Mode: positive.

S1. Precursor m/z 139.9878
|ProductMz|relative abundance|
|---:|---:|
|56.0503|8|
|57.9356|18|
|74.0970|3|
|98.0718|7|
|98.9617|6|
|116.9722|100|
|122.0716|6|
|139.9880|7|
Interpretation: Probably not a sample metabolite as such: nickel adduct ion, NiC4H6N2+. (p = 0.60). tR 565 s.

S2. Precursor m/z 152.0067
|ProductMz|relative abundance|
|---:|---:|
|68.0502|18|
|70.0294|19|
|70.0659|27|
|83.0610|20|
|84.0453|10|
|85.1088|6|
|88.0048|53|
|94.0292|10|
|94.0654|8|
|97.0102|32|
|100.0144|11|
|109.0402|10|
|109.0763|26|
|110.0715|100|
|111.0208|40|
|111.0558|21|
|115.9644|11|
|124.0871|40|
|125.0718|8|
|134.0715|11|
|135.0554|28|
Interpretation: Best ion formula, uncertain: C3H3N3NaO3+. This ion alone may not settle the call. Much of the strong signal is not assigned to this ion. tR 569 s.

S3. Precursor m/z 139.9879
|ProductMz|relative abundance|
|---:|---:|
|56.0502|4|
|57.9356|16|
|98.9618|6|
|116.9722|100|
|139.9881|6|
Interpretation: Reads as inorganic or metal-containing ion. (p = 0.80). tR 626 s.

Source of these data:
Organism: Mus musculus
Instrument: Q Exactive
Run details: method: C18 RP UHPLC, Q Exactive, positive mode; material: blood serum; treatment: LCMV infection (lymphocytic choriomeningitis virus); extract: 80% methanol
Title: Lab Serum Samples 11122019
MassIVE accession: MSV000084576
